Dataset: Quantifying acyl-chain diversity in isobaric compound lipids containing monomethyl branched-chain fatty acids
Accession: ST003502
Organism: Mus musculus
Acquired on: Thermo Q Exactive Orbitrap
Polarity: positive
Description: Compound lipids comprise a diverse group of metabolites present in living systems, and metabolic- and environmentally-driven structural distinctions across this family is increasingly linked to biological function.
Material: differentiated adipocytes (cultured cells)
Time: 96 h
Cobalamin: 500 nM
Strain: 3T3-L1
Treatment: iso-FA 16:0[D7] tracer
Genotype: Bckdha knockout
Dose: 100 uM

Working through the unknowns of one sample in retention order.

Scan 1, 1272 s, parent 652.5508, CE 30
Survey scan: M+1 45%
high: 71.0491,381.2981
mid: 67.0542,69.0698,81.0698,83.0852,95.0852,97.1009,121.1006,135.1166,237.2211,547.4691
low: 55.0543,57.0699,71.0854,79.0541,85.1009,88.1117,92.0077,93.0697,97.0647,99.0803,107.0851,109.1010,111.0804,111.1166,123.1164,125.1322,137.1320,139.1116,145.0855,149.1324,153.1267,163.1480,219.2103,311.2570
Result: Ion formula probably C39H74NO6+.
Annotated peaks: m/z 55.0543 C4H7+; m/z 67.0542 C5H7+; m/z 69.0698 C5H9+; m/z 71.0491 C4H7O+; m/z 81.0698 C6H9+; m/z 83.0852 C6H11+; m/z 93.0697 C7H9+; m/z 95.0852 C7H11+; m/z 97.1009 C7H13+; m/z 107.0851 C8H11+; m/z 109.1010 C8H13+; m/z 111.1166 C8H15+; m/z 121.1006 C9H13+; m/z 123.1164 C9H15+; m/z 135.1166 C10H15+; m/z 137.1320 C10H17+; m/z 149.1324 C11H17+; m/z 219.2103 C16H27+; m/z 237.2211 C16H29O+; m/z 381.2981 C23H41O4+; m/z 547.4691 C35H63O4+ loss of C4H11NO2

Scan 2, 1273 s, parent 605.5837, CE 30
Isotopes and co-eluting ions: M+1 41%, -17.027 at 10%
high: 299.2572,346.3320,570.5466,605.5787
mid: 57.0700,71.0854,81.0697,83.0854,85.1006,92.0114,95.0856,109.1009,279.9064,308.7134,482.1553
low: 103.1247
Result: Neutral losses: H2O + NH3 to 570.5466. Fragments with one fitting formula: 109.1009 C8H13+, 95.0856 C7H11+, 85.1006 C6H13+, 83.0854 C6H11+, 81.0697 C6H9+, 71.0854 C5H11+, 57.0700 C4H9+.

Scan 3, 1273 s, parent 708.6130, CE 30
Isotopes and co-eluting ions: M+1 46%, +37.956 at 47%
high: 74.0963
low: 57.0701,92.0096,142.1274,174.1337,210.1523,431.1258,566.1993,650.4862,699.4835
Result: Candidate ion formulas, none certain: C43H82NO6+, score 0.83. Fragments with one fitting formula: 74.0963 C4H12N+, 57.0701 C4H9+.

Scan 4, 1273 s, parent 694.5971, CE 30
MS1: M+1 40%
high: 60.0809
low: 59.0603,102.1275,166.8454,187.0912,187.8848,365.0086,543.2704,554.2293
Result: Ion formula probably C42H80NO6+. This scan alone may not settle the call.

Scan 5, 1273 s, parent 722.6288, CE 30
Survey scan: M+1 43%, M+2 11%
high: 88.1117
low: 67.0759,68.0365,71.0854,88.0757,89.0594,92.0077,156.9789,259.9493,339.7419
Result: Candidate ion formulas, none certain: C44H84NO6+, score 0.87. Fragments with one fitting formula: 88.1117 C5H14N+, 71.0854 C5H11+.

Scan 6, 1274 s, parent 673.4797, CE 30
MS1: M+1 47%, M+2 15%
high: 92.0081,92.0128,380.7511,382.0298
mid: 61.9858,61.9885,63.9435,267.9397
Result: Composition C39H70KO6+; not identified further. This ion alone may not settle the call. Much of the strong signal is not assigned to this ion.

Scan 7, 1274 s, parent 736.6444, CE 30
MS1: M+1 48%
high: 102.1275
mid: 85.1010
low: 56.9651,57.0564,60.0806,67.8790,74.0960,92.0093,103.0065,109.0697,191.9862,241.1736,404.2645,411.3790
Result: Ion formula probably C45H86NO6+.
Annotated peaks: m/z 85.1010 C6H13+

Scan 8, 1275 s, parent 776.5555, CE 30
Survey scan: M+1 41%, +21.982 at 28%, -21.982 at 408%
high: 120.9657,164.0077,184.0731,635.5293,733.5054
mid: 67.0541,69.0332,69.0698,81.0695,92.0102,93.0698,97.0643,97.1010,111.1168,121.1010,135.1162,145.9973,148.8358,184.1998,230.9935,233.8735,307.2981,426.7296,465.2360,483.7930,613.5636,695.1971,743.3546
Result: Ion formula probably C43H80NNaO7P+.
Annotated peaks: m/z 67.0541 C5H7+; m/z 69.0332 C4H5O+; m/z 69.0698 C5H9+; m/z 81.0695 C6H9+; m/z 92.0102 C3H3NNaO+; m/z 93.0698 C7H9+; m/z 97.0643 C6H9O+; m/z 97.1010 C7H13+; m/z 111.1168 C8H15+; m/z 121.1010 C9H13+; m/z 135.1162 C10H15+; m/z 145.9973 C2H6NNaO3P+; m/z 164.0077 C2H8NNaO4P+; m/z 307.2981 C21H39O+; m/z 465.2360 C23H39NaO6P+

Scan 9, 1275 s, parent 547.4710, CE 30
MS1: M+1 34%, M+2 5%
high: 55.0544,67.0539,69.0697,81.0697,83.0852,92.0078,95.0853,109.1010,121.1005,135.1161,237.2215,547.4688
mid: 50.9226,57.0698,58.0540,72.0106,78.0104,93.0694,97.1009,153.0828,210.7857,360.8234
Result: C35H63O4+; most likely C35H64O5 as [M+H-H2O]+. No structure assigned. Class: Glycerolipids.
Annotated peaks: m/z 55.0544 C4H7+; m/z 57.0698 C4H9+; m/z 67.0539 C5H7+; m/z 69.0697 C5H9+; m/z 81.0697 C6H9+; m/z 83.0852 C6H11+; m/z 93.0694 C7H9+; m/z 95.0853 C7H11+; m/z 97.1009 C7H13+; m/z 109.1010 C8H13+; m/z 121.1005 C9H13+; m/z 135.1161 C10H15+; m/z 237.2215 C16H29O+; m/z 547.4688 precursor

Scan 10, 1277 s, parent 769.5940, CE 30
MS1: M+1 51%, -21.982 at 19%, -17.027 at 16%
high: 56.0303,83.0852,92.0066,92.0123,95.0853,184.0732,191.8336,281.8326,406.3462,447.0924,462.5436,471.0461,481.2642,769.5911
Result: Ion formula probably C44H83NO7P+. The selected precursor is its M+1 isotope peak.

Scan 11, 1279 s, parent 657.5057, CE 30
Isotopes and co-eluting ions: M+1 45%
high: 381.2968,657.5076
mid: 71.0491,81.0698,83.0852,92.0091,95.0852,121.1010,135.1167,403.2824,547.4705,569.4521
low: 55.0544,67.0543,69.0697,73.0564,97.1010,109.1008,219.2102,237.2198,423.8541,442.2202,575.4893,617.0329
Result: Ion formula probably C39H70NaO6+.
Annotated peaks: m/z 55.0544 C4H7+; m/z 67.0543 C5H7+; m/z 69.0697 C5H9+; m/z 71.0491 C4H7O+; m/z 81.0698 C6H9+; m/z 83.0852 C6H11+; m/z 95.0852 C7H11+; m/z 97.1010 C7H13+; m/z 109.1008 C8H13+; m/z 121.1010 C9H13+; m/z 135.1167 C10H15+; m/z 219.2102 C16H27+; m/z 237.2198 C16H29O+; m/z 381.2968 C21H42NaO4+; m/z 403.2824 C25H39O4+; m/z 547.4705 C35H63O4+ loss of C4H7NaO2; m/z 569.4521 C35H62NaO4+ loss of C4H8O2; m/z 657.5076 precursor

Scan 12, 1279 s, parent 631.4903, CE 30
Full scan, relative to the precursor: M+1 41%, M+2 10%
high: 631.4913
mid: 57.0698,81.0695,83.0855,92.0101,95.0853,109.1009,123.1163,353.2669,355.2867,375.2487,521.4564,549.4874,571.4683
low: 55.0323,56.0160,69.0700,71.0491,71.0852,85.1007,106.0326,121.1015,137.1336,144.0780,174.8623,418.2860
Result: C37H68NaO6+; most likely C37H68O6 as [M+Na]+. No structure assigned. Class: Glycerolipids. This scan alone may not settle the call.
Annotated peaks: m/z 57.0698 C4H9+; m/z 69.0700 C5H9+; m/z 71.0491 C4H7O+; m/z 71.0852 C5H11+; m/z 81.0695 C6H9+; m/z 83.0855 C6H11+; m/z 85.1007 C6H13+; m/z 95.0853 C7H11+; m/z 109.1009 C8H13+; m/z 121.1015 C9H13+; m/z 123.1163 C9H15+; m/z 353.2669 C21H37O4+; m/z 375.2487 C21H36NaO4+; m/z 521.4564 C33H61O4+ loss of C4H7NaO2; m/z 549.4874 C35H65O4+ loss of C2H3NaO2; m/z 571.4683 C35H64NaO4+ loss of C2H4O2; m/z 631.4913 precursor

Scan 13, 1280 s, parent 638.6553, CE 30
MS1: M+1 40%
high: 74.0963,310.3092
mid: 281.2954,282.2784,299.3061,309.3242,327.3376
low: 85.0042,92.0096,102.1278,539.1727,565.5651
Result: Candidate ion formulas, none certain: C40H84N3O2+, score 0.63. Assuming C40H84N3O2+: main product ions: 565.5651 C36H73N2O2+, 310.3092 C20H40NO+, 282.2784 C18H36NO+, 281.2954 C18H37N2+, 102.1278 C6H16N+, 74.0963 C4H12N+.

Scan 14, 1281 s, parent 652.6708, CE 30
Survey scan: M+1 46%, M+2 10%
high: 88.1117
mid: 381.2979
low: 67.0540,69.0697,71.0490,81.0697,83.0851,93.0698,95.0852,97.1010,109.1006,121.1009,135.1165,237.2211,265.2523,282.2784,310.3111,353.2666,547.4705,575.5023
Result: Candidate ion formulas, none certain: C41H86N3O2+, score 0.21. Fragments with one fitting formula: 88.1117 C5H14N+.

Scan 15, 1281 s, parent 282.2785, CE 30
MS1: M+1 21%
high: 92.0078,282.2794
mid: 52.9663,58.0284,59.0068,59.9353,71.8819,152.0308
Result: Ion formula probably C18H36NO+. This scan alone may not settle the call. Much of the strong signal is not assigned to this ion.

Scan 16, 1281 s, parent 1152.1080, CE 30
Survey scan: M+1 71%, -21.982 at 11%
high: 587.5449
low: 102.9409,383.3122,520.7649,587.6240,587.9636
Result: Composition C72H144N4NaO4+; not identified further. This ion alone may not settle the call. Much of the strong signal is not assigned to this ion.
